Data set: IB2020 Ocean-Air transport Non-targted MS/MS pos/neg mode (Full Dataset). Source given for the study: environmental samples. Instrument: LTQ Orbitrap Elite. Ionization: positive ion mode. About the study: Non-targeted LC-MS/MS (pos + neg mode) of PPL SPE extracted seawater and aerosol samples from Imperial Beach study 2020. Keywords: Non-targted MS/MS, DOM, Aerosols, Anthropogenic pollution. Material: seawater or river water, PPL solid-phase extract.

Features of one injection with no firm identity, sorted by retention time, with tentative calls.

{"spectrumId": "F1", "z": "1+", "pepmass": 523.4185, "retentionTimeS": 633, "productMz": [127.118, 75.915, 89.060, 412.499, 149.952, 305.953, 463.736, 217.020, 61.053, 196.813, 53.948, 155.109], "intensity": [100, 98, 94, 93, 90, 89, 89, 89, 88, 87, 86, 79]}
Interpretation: Tentative composition C28H59O8+. A better scan would help confirm this.

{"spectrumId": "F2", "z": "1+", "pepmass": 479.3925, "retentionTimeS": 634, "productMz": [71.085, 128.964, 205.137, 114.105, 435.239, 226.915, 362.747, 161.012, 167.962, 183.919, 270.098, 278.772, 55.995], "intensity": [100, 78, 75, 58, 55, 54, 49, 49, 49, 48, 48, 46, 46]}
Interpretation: Composition C26H55O7+; not identified further. A better scan would help confirm this.

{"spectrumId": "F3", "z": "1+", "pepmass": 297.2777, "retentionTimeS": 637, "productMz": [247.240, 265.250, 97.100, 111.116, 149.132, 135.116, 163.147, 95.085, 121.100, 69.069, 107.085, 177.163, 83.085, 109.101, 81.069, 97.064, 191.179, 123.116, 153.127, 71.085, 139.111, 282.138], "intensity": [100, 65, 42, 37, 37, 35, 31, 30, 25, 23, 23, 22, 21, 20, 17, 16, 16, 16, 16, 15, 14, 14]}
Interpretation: Precursor loses CH4O to 265.250. Peaks explained: 265.250 C18H33O+, 247.240 C18H31+, 149.132 C11H17+, 135.116 C10H15+, 111.116 C8H15+, 97.100 C7H13+. Ion C19H37O2+, likely [M+H]+ of C19H36O2; structure open. Class: Fatty Acyls. Confidence 0.82.

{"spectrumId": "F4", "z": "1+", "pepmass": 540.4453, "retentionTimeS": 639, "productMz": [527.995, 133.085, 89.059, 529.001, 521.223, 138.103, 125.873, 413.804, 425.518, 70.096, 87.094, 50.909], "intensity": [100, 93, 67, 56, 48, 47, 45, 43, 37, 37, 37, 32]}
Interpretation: Tentative composition C28H62NO8+.

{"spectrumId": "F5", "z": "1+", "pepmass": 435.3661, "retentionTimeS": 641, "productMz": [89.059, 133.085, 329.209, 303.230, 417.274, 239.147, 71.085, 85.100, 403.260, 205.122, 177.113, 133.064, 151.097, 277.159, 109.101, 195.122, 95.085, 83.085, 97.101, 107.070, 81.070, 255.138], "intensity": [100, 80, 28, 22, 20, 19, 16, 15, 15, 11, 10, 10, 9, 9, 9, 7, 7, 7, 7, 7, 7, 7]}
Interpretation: Peaks explained: 239.147 C10H23O6+, 71.085 C5H11+. Ion C24H51O6+, likely [M+H]+ of C24H50O6; structure open. Class: Organooxygen compounds. Confidence 0.89.
Candidates for C24H50O6 [M+H]+, with the chance of each: CCCCCCCCCCCCCCOCCOCCOCCOCCOCCO (53%) | not listed (47%)

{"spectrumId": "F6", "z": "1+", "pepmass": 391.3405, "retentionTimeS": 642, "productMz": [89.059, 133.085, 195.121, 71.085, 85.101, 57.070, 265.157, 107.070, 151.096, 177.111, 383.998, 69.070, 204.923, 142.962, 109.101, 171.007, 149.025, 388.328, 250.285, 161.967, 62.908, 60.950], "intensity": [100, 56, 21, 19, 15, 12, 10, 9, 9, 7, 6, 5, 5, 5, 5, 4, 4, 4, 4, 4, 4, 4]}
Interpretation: Peaks explained: 195.121 C8H19O5+, 71.085 C5H11+. Tentatively 2-[2-[2-(2-tetradecoxyethoxy)ethoxy]ethoxy]ethanol, CCCCCCCCCCCCCCOCCOCCOCCOCCO or a related isomer (C22H46O5, [M+H]+). Class: Organooxygen compounds. Confidence 0.63.
Candidates for C22H46O5 [M+H]+, with the chance of each: 2-[2-[2-(2-tetradecoxyethoxy)ethoxy]ethoxy]ethanol, CCCCCCCCCCCCCCOCCOCCOCCOCCO (63%) | not listed (37%)

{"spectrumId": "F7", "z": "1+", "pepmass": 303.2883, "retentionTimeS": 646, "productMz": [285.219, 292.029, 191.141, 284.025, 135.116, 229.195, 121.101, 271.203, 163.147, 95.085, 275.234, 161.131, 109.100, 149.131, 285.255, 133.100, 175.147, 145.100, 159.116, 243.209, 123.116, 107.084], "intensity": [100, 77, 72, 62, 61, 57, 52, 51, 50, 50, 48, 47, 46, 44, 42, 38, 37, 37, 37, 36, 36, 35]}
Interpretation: Composition C18H39O3+; not identified further. A better scan would help confirm this.

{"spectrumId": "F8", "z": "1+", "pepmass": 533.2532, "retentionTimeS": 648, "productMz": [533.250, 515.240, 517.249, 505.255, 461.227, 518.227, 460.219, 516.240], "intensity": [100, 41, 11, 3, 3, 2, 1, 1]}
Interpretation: Precursor loses H2O to 515.240. Peaks explained: 515.240 C33H31N4O2+, 505.255 C32H33N4O2+. Tentative composition C33H33N4O3+. Class: Tetrapyrroles and derivatives. Confidence 0.66.
Candidates for C33H32N4O3 [M+H]+, with the chance of each: C=CC1=C(C)C2=NC1=CC1=NC(=CC3=C(C)C4=C(O)C5(O)C(=O)CCC6C(=C5C4=N3)NC(=C2)C6C)C(CC)=C1C (30%) | not listed (70%)

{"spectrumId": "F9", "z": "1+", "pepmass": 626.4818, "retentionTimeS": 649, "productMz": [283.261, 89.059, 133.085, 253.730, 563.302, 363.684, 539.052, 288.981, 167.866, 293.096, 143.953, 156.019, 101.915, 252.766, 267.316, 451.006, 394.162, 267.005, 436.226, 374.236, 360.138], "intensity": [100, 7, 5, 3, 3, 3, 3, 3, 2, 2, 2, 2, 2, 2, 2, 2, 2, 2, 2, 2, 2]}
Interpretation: Tentatively CCCCCCCCCCCCCCCC(=O)OCCOCCOCCOCCOCCOCCOCCOCCO or a related isomer (C32H64O10, [M+NH4]+). A better scan would help confirm this. Confidence 0.69.
Candidates for C32H64O10 [M+NH4]+, with the chance of each: CCCCCCCCCCCCCCCC(=O)OCCOCCOCCOCCOCCOCCOCCOCCO (69%) | not listed (31%)

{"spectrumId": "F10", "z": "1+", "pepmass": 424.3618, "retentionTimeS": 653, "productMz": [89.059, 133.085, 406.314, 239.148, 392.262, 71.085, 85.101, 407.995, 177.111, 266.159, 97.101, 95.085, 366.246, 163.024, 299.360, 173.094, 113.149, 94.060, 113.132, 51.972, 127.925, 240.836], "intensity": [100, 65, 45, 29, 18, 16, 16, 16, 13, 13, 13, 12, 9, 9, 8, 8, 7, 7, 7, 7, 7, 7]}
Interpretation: Fragments: 85.101 C6H13+, 71.085 C5H11+. Tentatively Laureth-5, CCCCCCCCCCCCOCCOCCOCCOCCOCCO or a related isomer (C22H46O6, [M+NH4]+). Class: Organooxygen compounds. Confidence 0.51.
Candidates for C22H46O6 [M+NH4]+, with the chance of each: Laureth-5, CCCCCCCCCCCCOCCOCCOCCOCCOCCO (51%) | CCCCCCCOCCOCCOCCOCCOCCOCCCCC (12%) | CCCCCCCC(CCCC)OCCOCCOCCOCCOCCO (4%) | CCCCCCCC(C)CCCOCCOCCOCCOCCOCCO (4%) | CCCCCCC(C)CCCCOCCOCCOCCOCCOCCO (3%) | not listed (26%)

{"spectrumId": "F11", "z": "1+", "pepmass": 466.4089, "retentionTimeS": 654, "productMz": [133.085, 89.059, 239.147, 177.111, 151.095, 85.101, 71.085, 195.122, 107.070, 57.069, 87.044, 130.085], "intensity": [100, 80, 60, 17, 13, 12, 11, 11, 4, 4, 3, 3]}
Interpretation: Assigned ions: 239.147 C10H23O6+, 151.095 C6H15O4+, 85.101 C6H13+. Tentatively CCCCCCCCCCCCCCCOCCOCCOCCOCCOCCO or a related isomer (C25H52O6, [M+NH4]+). Class: Organooxygen compounds. Confidence 0.51.
Candidates for C25H52O6 [M+NH4]+, with the chance of each: CCCCCCCCCCCCCCCOCCOCCOCCOCCOCCO (51%) | not listed (49%)

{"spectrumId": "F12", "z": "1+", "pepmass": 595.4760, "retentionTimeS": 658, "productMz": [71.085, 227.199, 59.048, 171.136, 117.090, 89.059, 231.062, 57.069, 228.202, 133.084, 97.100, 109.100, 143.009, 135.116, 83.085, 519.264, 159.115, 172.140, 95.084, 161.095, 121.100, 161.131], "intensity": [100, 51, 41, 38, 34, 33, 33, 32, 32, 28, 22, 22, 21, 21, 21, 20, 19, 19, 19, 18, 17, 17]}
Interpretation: Ion C32H67O9+, likely [M+H]+ of C32H66O9; structure open. Class: Organooxygen compounds. A better scan would help confirm this. Confidence 0.76.

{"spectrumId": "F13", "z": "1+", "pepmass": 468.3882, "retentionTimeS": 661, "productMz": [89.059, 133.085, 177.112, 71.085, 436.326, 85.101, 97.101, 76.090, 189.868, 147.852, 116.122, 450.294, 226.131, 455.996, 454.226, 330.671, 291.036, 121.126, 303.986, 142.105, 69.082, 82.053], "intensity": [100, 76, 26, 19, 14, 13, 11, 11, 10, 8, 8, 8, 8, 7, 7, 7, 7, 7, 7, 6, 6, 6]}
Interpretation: Assigned ions: 97.101 C7H13+, 85.101 C6H13+, 71.085 C5H11+. Tentatively Hexaethylene glycol monododecyl ether, CCCCCCCCCCCCOCCOCCOCCOCCOCCOCCO or a related isomer (C24H50O7, [M+NH4]+). Confidence 0.51.
Candidates for C24H50O7 [M+NH4]+, with the chance of each: Hexaethylene glycol monododecyl ether, CCCCCCCCCCCCOCCOCCOCCOCCOCCOCCO (34%) | CCCCCCCOCCOCCOCCOCCOCCOCCOCCCCC (9%) | CCCCCCOCCOCCOCCOCCOCCOCCOCCCCCC (3%) | not listed (54%)

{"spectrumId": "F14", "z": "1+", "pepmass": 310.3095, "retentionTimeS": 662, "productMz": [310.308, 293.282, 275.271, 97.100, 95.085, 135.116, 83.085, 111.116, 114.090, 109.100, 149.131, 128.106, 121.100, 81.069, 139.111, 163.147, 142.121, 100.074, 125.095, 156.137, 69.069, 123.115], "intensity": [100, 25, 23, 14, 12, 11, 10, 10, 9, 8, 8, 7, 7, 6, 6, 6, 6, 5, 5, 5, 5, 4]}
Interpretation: Precursor loses NH3 to 293.282, H2O + NH3 to 275.271. Peaks explained: 293.282 C20H37O+, 275.271 C20H35+, 135.116 C10H15+, 97.100 C7H13+, 95.085 C7H11+, 83.085 C6H11+. Ion C20H40NO+, likely [M+H]+ of C20H39NO; structure open. Confidence 0.80.

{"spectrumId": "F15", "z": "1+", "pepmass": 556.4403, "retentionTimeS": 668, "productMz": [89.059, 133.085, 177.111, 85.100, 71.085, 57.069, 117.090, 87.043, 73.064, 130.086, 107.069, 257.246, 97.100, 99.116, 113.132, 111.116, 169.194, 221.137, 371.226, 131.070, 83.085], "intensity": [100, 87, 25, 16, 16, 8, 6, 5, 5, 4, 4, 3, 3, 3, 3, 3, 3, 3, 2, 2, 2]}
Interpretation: Fragment formulas: 177.111 C8H17O4+, 133.085 C6H13O3+, 89.059 C4H9O2+, 85.100 C6H13+, 71.085 C5H11+, 57.069 C4H9+. Tentatively Octaethylene glycol monododecyl ether, CCCCCCCCCCCCOCCOCCOCCOCCOCCOCCOCCOCCO or a related isomer (C28H58O9, [M+NH4]+). Class: Organooxygen compounds. Confidence 0.57.
Candidates for C28H58O9 [M+NH4]+, with the chance of each: Octaethylene glycol monododecyl ether, CCCCCCCCCCCCOCCOCCOCCOCCOCCOCCOCCOCCO (57%) | not listed (43%)
